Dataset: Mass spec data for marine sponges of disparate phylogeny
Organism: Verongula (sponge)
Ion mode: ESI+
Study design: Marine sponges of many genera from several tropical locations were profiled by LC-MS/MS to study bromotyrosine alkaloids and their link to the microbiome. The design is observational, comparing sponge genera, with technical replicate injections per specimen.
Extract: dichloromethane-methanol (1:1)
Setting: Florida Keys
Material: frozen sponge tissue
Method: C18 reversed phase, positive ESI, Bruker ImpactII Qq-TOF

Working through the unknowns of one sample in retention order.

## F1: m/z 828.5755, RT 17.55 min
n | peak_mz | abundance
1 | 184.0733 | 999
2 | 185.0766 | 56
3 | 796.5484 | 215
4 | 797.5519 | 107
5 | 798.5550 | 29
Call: Losses from the precursor: CH4O to 796.5484. Ion formula probably C43H84NNaO10P+. This ion alone may not settle the call. Estimated probability 0.79.

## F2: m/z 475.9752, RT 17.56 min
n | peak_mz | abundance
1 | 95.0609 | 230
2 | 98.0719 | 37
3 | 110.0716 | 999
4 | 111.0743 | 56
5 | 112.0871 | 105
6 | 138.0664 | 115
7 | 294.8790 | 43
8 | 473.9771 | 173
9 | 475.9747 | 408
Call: Low-mass fragments fit 112.0871 C5H10N3+, 95.0609 C5H7N2+.

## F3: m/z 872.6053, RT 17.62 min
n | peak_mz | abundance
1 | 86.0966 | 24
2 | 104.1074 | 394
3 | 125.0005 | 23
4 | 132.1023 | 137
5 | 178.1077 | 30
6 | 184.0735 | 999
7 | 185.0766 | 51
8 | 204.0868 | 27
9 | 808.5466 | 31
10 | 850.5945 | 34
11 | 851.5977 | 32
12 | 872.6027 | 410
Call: Low-mass fragments fit 132.1023 C6H14NO2+, 104.1074 C5H14NO+. Often a marker: 104.1074 (choline); isomers are possible.

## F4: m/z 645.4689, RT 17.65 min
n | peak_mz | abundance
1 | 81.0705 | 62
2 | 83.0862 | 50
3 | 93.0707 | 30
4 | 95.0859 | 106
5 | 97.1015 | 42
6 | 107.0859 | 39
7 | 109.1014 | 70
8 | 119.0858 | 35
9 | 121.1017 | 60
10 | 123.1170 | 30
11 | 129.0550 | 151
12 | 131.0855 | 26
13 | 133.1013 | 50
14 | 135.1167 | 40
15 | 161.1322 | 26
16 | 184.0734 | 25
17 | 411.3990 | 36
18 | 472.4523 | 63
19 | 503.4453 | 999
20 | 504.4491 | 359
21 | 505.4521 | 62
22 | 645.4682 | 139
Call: Ion formula probably C37H66NaO7+. Estimated probability 0.52.

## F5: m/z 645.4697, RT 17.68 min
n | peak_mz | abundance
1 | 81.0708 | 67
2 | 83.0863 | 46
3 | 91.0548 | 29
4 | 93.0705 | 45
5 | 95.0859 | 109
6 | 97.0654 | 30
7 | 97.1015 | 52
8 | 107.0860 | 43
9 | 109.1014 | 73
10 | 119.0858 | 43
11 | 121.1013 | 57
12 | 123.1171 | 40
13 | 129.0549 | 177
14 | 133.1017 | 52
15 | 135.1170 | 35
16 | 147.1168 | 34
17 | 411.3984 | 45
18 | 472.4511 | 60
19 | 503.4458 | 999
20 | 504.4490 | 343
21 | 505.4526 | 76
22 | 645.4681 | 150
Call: Ion formula probably C37H66NaO7+. Estimated probability 0.52.

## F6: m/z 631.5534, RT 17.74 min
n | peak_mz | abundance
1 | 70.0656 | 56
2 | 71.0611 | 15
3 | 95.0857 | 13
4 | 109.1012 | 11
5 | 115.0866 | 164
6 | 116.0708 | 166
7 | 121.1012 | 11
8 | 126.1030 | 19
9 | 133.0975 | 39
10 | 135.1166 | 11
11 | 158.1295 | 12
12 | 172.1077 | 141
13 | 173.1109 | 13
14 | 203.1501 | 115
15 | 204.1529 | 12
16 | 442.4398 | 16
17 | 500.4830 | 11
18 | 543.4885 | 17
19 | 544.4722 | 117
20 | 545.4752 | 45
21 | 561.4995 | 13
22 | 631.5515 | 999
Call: Low-mass fragments fit 172.1077 C7H14N3O2+, 133.0975 C5H13N2O2+, 116.0708 C5H10NO2+, 115.0866 C5H11N2O+, 70.0656 C4H8N+. Often a marker: 70.0656 (proline immonium); isomers are possible.

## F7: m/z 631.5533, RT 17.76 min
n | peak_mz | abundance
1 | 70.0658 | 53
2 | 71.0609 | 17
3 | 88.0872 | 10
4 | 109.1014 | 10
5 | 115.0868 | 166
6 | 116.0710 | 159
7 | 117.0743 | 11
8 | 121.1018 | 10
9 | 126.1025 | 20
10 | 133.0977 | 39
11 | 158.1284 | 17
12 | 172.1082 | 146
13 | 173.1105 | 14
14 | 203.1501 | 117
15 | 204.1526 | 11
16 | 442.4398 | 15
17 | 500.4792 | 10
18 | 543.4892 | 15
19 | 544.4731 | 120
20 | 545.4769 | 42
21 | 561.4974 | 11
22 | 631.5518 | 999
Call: Low-mass fragments fit 126.1025 C6H12N3+, 116.0710 C5H10NO2+, 115.0868 C5H11N2O+, 71.0609 C3H7N2+, 70.0658 C4H8N+. Often a marker: 70.0658 (proline immonium); isomers are possible.

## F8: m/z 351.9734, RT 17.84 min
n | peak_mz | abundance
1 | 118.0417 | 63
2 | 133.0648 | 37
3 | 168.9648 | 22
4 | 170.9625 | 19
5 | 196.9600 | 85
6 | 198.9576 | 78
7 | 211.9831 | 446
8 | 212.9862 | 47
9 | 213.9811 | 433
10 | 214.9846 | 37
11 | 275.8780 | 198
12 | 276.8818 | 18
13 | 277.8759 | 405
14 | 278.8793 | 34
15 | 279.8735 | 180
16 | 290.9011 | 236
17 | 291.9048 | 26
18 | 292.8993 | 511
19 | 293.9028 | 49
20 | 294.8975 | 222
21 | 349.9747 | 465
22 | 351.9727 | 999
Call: Reads as inorganic or metal-containing ion. Estimated probability 0.80.

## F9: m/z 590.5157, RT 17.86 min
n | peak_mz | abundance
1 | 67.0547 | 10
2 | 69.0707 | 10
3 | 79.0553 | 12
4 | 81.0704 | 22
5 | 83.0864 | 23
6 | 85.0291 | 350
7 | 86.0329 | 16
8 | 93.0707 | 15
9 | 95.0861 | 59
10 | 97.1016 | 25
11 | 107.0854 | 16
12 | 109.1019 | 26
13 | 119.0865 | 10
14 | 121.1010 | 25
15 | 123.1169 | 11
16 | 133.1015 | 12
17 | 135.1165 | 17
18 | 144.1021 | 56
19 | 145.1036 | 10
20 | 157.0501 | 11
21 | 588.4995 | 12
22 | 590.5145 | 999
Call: Low-mass fragments fit 144.1021 C7H14NO2+, 109.1019 C8H13+, 97.1016 C7H13+, 95.0861 C7H11+, 85.0291 C4H5O2+. Candidate ion formulas, none certain: C37H68NO4+, score 0.39.

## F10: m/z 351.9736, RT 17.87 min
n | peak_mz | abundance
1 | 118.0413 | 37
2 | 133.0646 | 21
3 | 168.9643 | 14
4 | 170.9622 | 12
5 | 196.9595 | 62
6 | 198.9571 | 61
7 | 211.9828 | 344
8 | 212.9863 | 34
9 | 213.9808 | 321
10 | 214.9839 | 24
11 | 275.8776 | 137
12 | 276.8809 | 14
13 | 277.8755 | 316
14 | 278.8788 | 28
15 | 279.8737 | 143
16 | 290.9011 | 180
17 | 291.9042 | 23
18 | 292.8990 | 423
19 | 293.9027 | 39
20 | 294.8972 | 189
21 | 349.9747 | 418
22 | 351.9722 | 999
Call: Reads as inorganic or metal-containing ion. Estimated probability 0.80.

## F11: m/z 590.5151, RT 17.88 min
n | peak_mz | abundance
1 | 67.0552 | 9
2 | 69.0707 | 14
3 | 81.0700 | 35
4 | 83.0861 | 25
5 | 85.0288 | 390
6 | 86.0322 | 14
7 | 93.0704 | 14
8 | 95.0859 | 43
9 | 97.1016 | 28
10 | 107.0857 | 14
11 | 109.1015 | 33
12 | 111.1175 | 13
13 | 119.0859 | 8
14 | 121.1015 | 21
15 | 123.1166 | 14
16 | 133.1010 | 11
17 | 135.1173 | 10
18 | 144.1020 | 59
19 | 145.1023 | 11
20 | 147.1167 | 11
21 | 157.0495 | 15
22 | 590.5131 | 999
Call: Low-mass fragments fit 144.1020 C7H14NO2+, 109.1015 C8H13+, 95.0859 C7H11+, 85.0288 C4H5O2+, 81.0700 C6H9+. Candidate ion formulas, none certain: C37H68NO4+, score 0.81.

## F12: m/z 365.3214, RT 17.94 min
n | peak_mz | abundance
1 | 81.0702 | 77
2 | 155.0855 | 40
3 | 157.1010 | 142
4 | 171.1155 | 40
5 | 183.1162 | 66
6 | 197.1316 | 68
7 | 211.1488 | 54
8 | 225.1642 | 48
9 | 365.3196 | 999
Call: Composition C27H41+; not identified further. A better scan would help confirm this. Estimated probability 0.91.

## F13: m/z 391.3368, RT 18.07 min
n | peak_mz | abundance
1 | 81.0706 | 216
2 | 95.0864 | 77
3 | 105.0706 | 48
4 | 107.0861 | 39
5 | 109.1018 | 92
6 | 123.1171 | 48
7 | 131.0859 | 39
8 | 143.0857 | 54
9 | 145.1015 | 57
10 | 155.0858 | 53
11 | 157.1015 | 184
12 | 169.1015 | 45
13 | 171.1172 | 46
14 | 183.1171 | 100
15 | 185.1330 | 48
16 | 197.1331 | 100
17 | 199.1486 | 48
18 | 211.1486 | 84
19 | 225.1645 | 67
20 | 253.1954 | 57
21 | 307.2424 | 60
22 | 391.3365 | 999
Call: Ion formula probably C29H43+. Estimated probability 0.76.

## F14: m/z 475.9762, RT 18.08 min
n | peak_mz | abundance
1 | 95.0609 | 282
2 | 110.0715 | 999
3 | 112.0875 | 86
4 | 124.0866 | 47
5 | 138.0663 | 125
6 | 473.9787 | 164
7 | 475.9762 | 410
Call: Low-mass fragments fit 138.0663 C6H8N3O+, 95.0609 C5H7N2+.

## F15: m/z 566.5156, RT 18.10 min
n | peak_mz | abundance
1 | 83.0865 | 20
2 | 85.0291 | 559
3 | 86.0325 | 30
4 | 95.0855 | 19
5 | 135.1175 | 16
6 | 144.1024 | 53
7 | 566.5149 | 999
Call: Low-mass fragments fit 144.1024 C7H14NO2+, 85.0291 C4H5O2+. Candidate ion formulas, none certain: C35H68NO4+, score 0.58.
